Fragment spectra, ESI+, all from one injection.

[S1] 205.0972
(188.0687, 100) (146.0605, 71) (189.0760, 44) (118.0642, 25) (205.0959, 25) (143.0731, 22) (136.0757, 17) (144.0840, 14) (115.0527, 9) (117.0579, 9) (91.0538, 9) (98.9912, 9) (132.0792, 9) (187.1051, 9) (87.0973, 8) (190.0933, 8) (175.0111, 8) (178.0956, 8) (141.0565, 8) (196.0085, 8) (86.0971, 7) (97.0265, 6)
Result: Composition C11H13N2O2+; not identified further. This scan alone may not settle the call. RT 0.9 min.

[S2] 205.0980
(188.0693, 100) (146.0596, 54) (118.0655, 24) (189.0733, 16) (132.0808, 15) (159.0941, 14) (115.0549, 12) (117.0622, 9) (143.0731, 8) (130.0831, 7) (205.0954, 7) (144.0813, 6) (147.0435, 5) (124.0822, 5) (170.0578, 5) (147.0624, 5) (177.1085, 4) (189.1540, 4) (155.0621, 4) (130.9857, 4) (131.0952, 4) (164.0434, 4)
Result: Likely Tryptophan, NC(Cc1c[nH]c2ccccc12)C(=O)O (C11H12N2O2, [M+H]+). This scan alone may not settle the call. Estimated probability 0.79. RT 1.0 min.
Ranked candidates for C11H12N2O2 [M+H]+: Tryptophan, NC(Cc1c[nH]c2ccccc12)C(=O)O, p=0.79; not listed, p=0.21

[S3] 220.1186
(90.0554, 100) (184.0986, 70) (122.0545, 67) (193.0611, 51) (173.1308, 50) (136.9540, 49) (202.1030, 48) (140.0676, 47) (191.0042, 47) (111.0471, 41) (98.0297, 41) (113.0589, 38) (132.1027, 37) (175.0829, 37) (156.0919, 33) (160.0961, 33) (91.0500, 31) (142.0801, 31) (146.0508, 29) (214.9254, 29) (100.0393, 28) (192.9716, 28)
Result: Mass differences fit C2H4O2 to 160.0961. Small ions: 160.0961 C7H14NO3+, 100.0393 C4H6NO2+. RT 1.0 min.

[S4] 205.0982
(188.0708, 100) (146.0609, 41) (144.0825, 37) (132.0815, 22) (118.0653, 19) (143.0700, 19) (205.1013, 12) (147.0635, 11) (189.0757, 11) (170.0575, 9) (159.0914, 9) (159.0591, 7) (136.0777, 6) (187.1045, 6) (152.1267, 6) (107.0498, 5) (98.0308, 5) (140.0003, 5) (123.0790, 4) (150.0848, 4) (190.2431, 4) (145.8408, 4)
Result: Mass differences fit NH3 to 188.0708. Small ions: 159.0914 C10H11N2+, 118.0653 C8H8N+. RT 1.0 min.

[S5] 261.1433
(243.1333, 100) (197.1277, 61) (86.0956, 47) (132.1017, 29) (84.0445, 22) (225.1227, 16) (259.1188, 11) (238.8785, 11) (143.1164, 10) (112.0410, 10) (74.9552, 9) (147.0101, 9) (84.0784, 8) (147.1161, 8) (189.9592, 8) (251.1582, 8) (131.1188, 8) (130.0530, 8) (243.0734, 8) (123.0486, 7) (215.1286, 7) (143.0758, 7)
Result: Mass differences fit CH2O2 + H2O to 197.1277. Small ions: 132.1017 C6H14NO2+, 84.0445 C4H6NO+. RT 1.0 min.

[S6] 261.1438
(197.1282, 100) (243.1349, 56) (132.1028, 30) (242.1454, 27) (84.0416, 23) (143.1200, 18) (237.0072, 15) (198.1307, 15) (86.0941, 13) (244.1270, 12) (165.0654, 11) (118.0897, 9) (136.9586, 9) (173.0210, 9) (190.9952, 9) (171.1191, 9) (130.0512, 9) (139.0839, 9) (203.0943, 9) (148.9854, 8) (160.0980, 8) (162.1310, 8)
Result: Mass differences fit CH2O2 + H2O to 197.1282. RT 1.0 min.

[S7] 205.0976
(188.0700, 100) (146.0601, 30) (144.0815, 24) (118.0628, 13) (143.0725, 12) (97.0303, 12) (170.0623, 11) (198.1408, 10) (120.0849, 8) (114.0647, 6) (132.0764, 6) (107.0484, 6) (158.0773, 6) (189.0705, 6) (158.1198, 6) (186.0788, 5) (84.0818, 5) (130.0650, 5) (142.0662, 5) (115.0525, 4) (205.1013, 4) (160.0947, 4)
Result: Mass differences fit NH3 to 188.0700. Likely Tryptophan, NC(Cc1c[nH]c2ccccc12)C(=O)O (C11H12N2O2, [M+H]+). This scan alone may not settle the call. Estimated probability 0.86. RT 1.0 min.
Ranked candidates for C11H12N2O2 [M+H]+: Tryptophan, NC(Cc1c[nH]c2ccccc12)C(=O)O, p=0.86; not listed, p=0.14

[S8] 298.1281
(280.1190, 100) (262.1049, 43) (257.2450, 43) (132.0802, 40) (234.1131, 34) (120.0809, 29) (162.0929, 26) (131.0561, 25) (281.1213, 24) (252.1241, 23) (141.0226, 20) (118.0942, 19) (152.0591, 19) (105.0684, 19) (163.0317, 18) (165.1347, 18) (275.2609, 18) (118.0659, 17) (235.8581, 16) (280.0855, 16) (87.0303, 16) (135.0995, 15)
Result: Best ion formula, uncertain: C14H20NO6+. This scan alone may not settle the call. RT 1.0 min.

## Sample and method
Organism: Homo sapiens
MS platform: maXis
This injection: material: feces (swab extract); extract: 90% ethanol; method: RP C18 LC-MS/MS positive, maXis qTOF
Project: AMG 500 antibiotics 09222016
